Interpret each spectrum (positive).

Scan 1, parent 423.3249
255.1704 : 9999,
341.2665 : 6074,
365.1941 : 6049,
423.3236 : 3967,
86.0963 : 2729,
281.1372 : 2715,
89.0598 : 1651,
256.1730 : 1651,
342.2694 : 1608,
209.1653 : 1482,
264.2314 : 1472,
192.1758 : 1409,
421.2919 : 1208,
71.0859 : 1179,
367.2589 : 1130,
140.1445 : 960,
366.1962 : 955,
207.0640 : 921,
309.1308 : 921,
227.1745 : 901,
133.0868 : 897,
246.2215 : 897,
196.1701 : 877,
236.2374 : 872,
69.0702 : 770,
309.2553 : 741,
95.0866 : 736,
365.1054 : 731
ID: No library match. No formula scored well. Neutral losses: C4H8 to 367.2589. Small ions: 89.0598 C4H9O2+, 86.0963 C5H12N+, 71.0859 C5H11+, 69.0702 C5H9+. Observed at 2727 s.

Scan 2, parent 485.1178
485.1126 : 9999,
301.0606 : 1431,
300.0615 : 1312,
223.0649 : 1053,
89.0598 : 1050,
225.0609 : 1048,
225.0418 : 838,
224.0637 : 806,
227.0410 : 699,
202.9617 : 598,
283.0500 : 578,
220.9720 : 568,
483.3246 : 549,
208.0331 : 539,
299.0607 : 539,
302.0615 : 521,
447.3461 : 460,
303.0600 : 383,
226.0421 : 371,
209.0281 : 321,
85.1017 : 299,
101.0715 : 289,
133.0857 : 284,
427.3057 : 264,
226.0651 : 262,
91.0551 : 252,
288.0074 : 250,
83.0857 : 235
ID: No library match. No formula scored well. Small ions: 133.0857 C6H13O3+, 101.0715 C4H9N2O+, 89.0598 C4H9O2+, 85.1017 C6H13+, 83.0857 C6H11+. Observed at 2730 s.

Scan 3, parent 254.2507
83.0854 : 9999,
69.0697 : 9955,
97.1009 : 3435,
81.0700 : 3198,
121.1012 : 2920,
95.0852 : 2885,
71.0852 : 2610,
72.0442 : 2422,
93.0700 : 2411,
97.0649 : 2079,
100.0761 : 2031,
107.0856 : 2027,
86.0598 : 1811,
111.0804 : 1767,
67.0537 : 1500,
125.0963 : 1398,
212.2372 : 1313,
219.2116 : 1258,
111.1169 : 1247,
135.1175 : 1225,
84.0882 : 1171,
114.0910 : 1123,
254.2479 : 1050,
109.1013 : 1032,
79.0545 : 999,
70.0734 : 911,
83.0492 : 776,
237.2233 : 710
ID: C16H32NO+; most likely C16H31NO as [M+H]+. No structure assigned. Likely class: Fatty Acyls. (p = 0.73). Observed at 2732 s.
Peak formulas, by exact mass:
67.0537: C5H7+
69.0697: C5H9+
71.0852: C5H11+
72.0442: C3H6NO+
79.0545: C6H7+
81.0700: C6H9+
83.0492: C5H7O+
83.0854: C6H11+
86.0598: C4H8NO+
93.0700: C7H9+
95.0852: C7H11+
97.0649: C6H9O+
97.1009: C7H13+
100.0761: C5H10NO+
107.0856: C8H11+
109.1013: C8H13+
111.0804: C7H11O+
111.1169: C8H15+
114.0910: C6H12NO+
121.1012: C9H13+
125.0963: C8H13O+
135.1175: C10H15+
212.2372: C14H30N+ loss of C2H2O
219.2116: C16H27+ loss of H2O + NH3
254.2479: precursor

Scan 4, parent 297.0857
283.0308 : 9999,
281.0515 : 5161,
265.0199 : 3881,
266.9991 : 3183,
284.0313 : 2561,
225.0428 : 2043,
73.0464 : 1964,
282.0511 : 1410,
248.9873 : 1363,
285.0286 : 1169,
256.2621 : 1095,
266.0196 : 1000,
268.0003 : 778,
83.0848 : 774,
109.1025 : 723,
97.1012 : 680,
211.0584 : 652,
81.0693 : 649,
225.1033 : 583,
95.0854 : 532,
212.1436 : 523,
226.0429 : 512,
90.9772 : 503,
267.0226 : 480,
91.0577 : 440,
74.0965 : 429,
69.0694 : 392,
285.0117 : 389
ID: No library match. No formula scored well. Small ions: 95.0854 C7H11+, 81.0693 C6H9+. Observed at 2733 s.

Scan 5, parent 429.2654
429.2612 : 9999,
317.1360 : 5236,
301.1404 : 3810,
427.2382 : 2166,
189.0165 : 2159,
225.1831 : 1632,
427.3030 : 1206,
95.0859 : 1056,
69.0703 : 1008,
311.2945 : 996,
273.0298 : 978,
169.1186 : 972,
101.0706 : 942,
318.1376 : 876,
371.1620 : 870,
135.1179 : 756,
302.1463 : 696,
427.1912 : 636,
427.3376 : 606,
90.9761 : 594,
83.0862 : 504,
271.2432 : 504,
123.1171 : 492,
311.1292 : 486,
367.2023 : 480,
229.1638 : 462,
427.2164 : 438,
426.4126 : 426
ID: Best ion formula, uncertain: C24H38NaO5+. (p = 0.87). Observed at 2741 s.
Peak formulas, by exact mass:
69.0703: C5H9+
83.0862: C6H11+
95.0859: C7H11+
123.1171: C9H15+
135.1179: C10H15+
189.0165: C8H6NaO4+
225.1831: C12H26NaO2+
271.2432: C20H31+
301.1404: C16H22NaO4+
317.1360: C16H22NaO5+
429.2612: precursor

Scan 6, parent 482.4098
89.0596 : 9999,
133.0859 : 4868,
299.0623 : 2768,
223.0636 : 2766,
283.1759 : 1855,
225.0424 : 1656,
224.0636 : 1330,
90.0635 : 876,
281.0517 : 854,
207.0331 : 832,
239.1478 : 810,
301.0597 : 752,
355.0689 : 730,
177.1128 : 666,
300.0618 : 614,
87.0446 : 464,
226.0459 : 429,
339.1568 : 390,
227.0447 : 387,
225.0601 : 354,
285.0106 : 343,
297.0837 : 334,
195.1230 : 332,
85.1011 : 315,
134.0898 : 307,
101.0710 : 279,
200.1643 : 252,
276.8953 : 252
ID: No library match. No formula scored well. Small ions: 133.0859 C6H13O3+, 89.0596 C4H9O2+. Observed at 2748 s.

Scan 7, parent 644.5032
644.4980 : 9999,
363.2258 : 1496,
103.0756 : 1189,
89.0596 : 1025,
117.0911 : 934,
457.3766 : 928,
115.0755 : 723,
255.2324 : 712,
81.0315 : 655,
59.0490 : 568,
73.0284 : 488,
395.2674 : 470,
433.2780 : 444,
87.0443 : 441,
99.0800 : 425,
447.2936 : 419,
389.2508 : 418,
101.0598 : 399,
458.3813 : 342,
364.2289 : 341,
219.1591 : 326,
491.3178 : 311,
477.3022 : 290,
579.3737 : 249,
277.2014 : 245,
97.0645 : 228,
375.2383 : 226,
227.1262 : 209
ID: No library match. No formula scored well. Small ions: 117.0911 C6H13O2+, 115.0755 C6H11O2+, 103.0756 C5H11O2+, 101.0598 C5H9O2+, 97.0645 C6H9O+, 89.0596 C4H9O2+, 87.0443 C4H7O2+, 73.0284 C3H5O2+, 59.0490 C3H7O+. Observed at 2752 s.

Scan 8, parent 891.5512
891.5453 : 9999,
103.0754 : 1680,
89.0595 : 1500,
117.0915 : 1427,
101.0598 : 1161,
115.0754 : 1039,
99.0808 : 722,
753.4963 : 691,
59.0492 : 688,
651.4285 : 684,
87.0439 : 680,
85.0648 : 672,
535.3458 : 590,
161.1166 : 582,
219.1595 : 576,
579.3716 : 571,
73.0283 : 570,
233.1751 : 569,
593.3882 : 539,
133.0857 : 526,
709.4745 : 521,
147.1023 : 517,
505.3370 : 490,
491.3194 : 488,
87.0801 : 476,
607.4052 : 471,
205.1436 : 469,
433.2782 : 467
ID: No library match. No formula scored well. Small ions: 147.1023 C7H15O3+, 133.0857 C6H13O3+, 117.0915 C6H13O2+, 115.0754 C6H11O2+, 103.0754 C5H11O2+, 101.0598 C5H9O2+, 99.0808 C6H11O+, 89.0595 C4H9O2+, 87.0439 C4H7O2+, 85.0648 C5H9O+, 73.0283 C3H5O2+, 59.0492 C3H7O+. Observed at 2759 s.

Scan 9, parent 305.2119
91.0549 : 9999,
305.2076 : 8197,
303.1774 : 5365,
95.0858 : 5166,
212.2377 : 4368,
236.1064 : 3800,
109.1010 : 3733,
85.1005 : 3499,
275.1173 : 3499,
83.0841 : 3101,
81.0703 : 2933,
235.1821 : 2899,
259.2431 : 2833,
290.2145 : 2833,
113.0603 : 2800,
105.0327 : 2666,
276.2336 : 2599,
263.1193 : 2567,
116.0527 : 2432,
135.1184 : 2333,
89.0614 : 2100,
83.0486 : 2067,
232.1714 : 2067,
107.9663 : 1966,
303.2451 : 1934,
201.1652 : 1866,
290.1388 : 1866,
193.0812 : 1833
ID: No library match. No formula scored well. Small ions: 113.0603 C6H9O2+, 109.1010 C8H13+, 95.0858 C7H11+, 91.0549 C7H7+, 81.0703 C6H9+. Observed at 2762 s.

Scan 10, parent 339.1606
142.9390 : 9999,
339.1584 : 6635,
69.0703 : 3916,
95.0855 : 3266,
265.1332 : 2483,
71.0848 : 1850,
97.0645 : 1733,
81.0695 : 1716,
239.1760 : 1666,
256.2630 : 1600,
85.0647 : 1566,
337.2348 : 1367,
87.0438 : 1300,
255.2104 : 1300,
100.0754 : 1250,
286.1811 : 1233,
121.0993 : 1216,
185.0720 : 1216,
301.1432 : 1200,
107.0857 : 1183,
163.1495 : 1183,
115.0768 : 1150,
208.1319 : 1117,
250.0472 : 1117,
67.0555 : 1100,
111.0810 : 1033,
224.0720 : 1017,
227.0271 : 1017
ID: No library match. No formula scored well. Small ions: 111.0810 C7H11O+, 107.0857 C8H11+, 100.0754 C5H10NO+, 95.0855 C7H11+, 87.0438 C4H7O2+, 85.0647 C5H9O+, 81.0695 C6H9+, 69.0703 C5H9+. Observed at 2766 s.

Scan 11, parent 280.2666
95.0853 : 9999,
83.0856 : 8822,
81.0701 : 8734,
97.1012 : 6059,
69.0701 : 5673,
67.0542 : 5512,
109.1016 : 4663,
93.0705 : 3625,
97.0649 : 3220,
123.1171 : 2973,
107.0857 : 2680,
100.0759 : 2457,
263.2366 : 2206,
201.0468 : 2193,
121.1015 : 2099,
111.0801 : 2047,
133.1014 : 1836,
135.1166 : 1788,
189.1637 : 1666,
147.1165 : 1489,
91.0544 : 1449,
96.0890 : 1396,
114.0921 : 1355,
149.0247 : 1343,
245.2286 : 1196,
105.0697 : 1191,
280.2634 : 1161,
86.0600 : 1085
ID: The ion is C18H34NO+. Likely class: Fatty Acyls. (p = 1.00). Observed at 2768 s.
Peak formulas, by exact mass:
67.0542: C5H7+
69.0701: C5H9+
81.0701: C6H9+
83.0856: C6H11+
86.0600: C4H8NO+
91.0544: C7H7+
93.0705: C7H9+
95.0853: C7H11+
97.0649: C6H9O+
97.1012: C7H13+
100.0759: C5H10NO+
105.0697: C8H9+
107.0857: C8H11+
109.1016: C8H13+
111.0801: C7H11O+
114.0921: C6H12NO+
121.1015: C9H13+
123.1171: C9H15+
133.1014: C10H13+
135.1166: C10H15+
147.1165: C11H15+
263.2366: C18H31O+ loss of NH3
280.2634: precursor

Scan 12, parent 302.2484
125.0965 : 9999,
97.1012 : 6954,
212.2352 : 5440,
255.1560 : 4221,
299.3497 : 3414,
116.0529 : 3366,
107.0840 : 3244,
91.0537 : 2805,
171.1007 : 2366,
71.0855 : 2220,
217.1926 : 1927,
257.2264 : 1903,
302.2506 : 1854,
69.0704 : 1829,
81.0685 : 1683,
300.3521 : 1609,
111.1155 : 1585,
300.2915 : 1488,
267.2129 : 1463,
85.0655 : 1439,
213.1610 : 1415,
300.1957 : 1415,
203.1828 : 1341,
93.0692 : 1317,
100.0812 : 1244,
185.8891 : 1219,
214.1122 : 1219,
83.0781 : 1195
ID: A weak lead: FA 18:2 amide, C18H33NO, [M+Na]+. Observed at 2774 s.

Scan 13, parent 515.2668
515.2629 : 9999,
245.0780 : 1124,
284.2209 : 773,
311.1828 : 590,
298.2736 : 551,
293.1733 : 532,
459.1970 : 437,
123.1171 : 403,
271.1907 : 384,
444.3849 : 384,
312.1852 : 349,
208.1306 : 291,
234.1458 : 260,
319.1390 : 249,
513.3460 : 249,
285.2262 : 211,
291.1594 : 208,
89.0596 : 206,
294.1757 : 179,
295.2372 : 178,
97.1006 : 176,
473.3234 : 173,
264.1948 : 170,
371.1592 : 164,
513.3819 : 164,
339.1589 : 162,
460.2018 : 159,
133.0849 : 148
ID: Best ion formula, uncertain: C27H40NaO8+. Observed at 2778 s.

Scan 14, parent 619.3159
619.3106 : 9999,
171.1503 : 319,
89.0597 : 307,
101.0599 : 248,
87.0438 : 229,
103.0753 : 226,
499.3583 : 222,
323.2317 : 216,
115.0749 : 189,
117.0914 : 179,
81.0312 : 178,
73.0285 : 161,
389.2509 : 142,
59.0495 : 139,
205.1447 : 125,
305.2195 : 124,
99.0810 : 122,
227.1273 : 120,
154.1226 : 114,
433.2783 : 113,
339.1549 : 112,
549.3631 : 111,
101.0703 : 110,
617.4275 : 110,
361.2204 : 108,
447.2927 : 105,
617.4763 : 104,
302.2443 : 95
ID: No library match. No formula scored well. Small ions: 154.1226 C9H16NO+, 117.0914 C6H13O2+, 103.0753 C5H11O2+, 101.0599 C5H9O2+, 99.0810 C6H11O+, 89.0597 C4H9O2+, 87.0438 C4H7O2+, 73.0285 C3H5O2+, 59.0495 C3H7O+. Observed at 2779 s.

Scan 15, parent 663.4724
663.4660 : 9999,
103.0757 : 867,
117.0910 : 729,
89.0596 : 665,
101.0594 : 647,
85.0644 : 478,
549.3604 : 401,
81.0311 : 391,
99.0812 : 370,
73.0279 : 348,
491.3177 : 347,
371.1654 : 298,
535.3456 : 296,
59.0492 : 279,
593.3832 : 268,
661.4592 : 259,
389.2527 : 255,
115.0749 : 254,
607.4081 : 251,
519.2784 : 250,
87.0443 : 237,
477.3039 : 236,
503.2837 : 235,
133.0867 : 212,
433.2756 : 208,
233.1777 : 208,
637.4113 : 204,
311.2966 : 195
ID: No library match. Tentative formulas, best first: C33H68NaO11+ (79% of fragment height). Small ions: 117.0910 C6H13O2+, 103.0757 C5H11O2+, 101.0594 C5H9O2+, 99.0812 C6H11O+, 89.0596 C4H9O2+, 87.0443 C4H7O2+, 73.0279 C3H5O2+, 59.0492 C3H7O+. Observed at 2781 s.

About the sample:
Instrument: maXis
Preparation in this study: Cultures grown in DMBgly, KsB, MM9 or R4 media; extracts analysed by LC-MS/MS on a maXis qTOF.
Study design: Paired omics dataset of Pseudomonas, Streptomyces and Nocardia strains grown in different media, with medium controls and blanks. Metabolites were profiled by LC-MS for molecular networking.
Run details: medium: MM9; run type: medium control
Title: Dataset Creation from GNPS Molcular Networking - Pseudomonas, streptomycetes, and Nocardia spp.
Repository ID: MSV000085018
